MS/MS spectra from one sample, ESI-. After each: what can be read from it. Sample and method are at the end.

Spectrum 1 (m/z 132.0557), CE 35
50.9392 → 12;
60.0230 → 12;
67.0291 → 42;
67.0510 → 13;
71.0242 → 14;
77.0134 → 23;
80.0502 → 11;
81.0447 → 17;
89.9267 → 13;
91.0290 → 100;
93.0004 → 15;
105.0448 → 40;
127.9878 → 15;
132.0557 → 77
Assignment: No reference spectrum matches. Formula: undetermined. Neutral losses: HCN to 105.0448. By mass alone: 105.0448 C6H5N2-, 91.0290 C5H3N2-, 80.0502 C5H6N-. Eluted at 129 s.

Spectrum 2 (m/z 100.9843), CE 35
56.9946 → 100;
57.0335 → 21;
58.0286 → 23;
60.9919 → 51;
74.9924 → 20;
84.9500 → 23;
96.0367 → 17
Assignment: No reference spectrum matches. Formula: undetermined. Neutral losses: CO2 to 56.9946. The spectrum may be mixed. Eluted at 133 s.

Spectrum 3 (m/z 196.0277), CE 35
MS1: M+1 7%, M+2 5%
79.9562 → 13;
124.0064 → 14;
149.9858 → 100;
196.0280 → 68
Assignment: Likely inorganic or metal-containing ion. Eluted at 136 s.

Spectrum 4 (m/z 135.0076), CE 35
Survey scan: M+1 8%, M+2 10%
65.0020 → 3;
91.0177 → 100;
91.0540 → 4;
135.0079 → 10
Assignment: C7H3O3-; most likely C7H4O3 as [M-H]-. No structure assigned. Eluted at 137 s.

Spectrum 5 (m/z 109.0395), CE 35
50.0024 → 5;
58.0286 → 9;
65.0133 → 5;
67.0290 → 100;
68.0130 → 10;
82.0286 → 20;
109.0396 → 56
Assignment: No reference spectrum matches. Formula: undetermined. Neutral losses: HCN to 82.0286, C2H2O to 67.0290. By mass alone: 82.0286 C4H4NO-, 68.0130 C3H2NO-, 67.0290 C3H3N2-. Eluted at 139 s.

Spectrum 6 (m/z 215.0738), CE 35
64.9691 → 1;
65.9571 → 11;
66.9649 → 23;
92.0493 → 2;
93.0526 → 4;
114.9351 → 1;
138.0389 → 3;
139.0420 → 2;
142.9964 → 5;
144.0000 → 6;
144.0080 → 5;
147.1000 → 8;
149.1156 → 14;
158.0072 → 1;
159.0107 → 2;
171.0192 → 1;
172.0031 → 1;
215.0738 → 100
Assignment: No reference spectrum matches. Formula: undetermined. Neutral losses: C4H8 to 159.0107. Eluted at 141 s.

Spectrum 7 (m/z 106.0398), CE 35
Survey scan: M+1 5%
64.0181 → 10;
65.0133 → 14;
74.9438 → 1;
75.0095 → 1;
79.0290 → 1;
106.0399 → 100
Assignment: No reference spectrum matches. Formula: undetermined. By mass alone: 79.0290 C4H3N2-, 64.0181 C4H2N-. Eluted at 143 s.

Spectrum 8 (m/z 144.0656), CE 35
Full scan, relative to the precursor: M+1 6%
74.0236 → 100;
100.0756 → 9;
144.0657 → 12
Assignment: Ion formula probably C6H10NO3-. Eluted at 144 s.
Candidates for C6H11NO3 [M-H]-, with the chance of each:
14% N-Isobutyrylglycine, CC(C)C(=O)NCC(=O)O
7% N-butyrylglycine, CCCC(=O)NCC(=O)O
79% something else
Fragment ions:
m/z 74.0236 C2H4NO2- (loss of C4H6O)
m/z 100.0756 C5H10NO- (loss of CO2)
m/z 144.0657 C6H10NO3- precursor

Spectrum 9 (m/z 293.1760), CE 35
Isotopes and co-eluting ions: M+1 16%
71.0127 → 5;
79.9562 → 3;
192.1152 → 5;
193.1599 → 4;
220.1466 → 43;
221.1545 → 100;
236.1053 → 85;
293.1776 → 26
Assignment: The ion is C17H25O4-. This scan alone may not settle the call. Eluted at 149 s.

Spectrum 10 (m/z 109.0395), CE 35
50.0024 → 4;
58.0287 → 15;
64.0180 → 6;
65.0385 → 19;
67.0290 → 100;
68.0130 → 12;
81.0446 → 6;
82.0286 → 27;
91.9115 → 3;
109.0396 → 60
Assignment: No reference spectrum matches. Formula: undetermined. Neutral losses: HCN to 82.0286, C2H2O to 67.0290. By mass alone: 82.0286 C4H4NO-, 81.0446 C4H5N2-, 68.0130 C3H2NO-, 67.0290 C3H3N2-, 65.0385 C5H5-, 64.0180 C4H2N-. Eluted at 151 s.

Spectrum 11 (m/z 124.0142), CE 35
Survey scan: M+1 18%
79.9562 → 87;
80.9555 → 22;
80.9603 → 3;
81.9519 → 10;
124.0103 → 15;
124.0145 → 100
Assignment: Likely inorganic or metal-containing ion. Eluted at 151 s.

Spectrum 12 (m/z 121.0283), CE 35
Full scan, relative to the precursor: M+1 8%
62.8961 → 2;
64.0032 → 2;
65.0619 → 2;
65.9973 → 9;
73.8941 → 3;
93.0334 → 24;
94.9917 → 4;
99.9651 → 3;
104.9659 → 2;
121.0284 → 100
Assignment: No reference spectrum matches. Formula: undetermined. Neutral losses: CO to 93.0334. By mass alone: 93.0334 C6H5O-. Eluted at 153 s.

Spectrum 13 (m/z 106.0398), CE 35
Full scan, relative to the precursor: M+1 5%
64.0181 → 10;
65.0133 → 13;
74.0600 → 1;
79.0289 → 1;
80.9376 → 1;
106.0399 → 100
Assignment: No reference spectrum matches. Formula: undetermined. By mass alone: 79.0289 C4H3N2-, 64.0181 C4H2N-. Eluted at 155 s.

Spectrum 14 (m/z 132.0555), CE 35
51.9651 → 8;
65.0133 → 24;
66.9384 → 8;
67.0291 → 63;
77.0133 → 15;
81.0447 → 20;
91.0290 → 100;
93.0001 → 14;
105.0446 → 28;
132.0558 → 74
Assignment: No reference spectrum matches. Formula: undetermined. Neutral losses: HCN to 105.0446. By mass alone: 105.0446 C6H5N2-, 91.0290 C5H3N2-. Eluted at 157 s.

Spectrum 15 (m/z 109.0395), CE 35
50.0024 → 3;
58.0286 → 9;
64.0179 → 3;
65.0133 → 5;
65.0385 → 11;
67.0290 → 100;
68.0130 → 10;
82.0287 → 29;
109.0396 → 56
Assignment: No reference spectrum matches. Formula: undetermined. Neutral losses: HCN to 82.0287, C2H2O to 67.0290. By mass alone: 82.0287 C4H4NO-, 68.0130 C3H2NO-, 67.0290 C3H3N2-, 65.0385 C5H5-. Eluted at 163 s.

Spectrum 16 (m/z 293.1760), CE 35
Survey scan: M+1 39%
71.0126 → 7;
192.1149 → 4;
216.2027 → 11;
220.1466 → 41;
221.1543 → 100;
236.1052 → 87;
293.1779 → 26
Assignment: The ion is C17H25O4-. This scan alone may not settle the call. Eluted at 166 s.

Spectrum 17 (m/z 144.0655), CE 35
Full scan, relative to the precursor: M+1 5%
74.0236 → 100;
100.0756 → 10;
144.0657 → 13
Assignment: Ion formula probably C6H10NO3-. Eluted at 166 s.
Candidates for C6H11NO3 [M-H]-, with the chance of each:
14% N-Isobutyrylglycine, CC(C)C(=O)NCC(=O)O
7% N-butyrylglycine, CCCC(=O)NCC(=O)O
79% something else
Fragment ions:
m/z 74.0236 C2H4NO2- (loss of C4H6O)
m/z 100.0756 C5H10NO- (loss of CO2)
m/z 144.0657 C6H10NO3- precursor

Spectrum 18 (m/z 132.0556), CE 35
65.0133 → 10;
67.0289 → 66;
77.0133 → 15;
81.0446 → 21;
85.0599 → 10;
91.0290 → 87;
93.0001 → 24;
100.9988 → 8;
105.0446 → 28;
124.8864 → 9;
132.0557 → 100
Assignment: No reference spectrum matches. Formula: undetermined. Neutral losses: HCN to 105.0446. By mass alone: 105.0446 C6H5N2-, 91.0290 C5H3N2-. Eluted at 168 s.

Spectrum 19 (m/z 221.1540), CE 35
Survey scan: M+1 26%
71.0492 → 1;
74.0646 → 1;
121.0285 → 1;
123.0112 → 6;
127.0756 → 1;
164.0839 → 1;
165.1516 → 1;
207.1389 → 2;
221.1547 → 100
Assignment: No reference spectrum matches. Formula: undetermined. By mass alone: 127.0756 C7H11O2-, 71.0492 C4H7O-. Eluted at 169 s.

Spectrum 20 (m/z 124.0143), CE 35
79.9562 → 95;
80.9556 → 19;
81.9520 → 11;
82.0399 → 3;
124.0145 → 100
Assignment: Likely inorganic or metal-containing ion. The spectrum may be mixed. Eluted at 174 s.

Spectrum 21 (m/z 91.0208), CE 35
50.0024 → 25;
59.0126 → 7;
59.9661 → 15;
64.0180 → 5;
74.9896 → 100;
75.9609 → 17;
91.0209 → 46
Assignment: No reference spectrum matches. Formula: undetermined. The spectrum may be mixed. Eluted at 175 s.

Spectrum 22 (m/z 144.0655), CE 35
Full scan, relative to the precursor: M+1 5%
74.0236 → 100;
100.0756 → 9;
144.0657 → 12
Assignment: Ion formula probably C6H10NO3-. Eluted at 177 s.
Candidates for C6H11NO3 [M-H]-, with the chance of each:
14% N-Isobutyrylglycine, CC(C)C(=O)NCC(=O)O
7% N-butyrylglycine, CCCC(=O)NCC(=O)O
79% something else
Fragment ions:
m/z 74.0236 C2H4NO2- (loss of C4H6O)
m/z 100.0756 C5H10NO- (loss of CO2)
m/z 144.0657 C6H10NO3- precursor

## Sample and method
Mass spectrometer: Q Exactive
Preparation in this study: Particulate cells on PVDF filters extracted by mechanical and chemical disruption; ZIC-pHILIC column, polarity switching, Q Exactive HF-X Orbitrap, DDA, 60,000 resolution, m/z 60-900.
Run type: standard
Material: standard mix of compounds in water
Method: HILIC negative mode DDA
Sample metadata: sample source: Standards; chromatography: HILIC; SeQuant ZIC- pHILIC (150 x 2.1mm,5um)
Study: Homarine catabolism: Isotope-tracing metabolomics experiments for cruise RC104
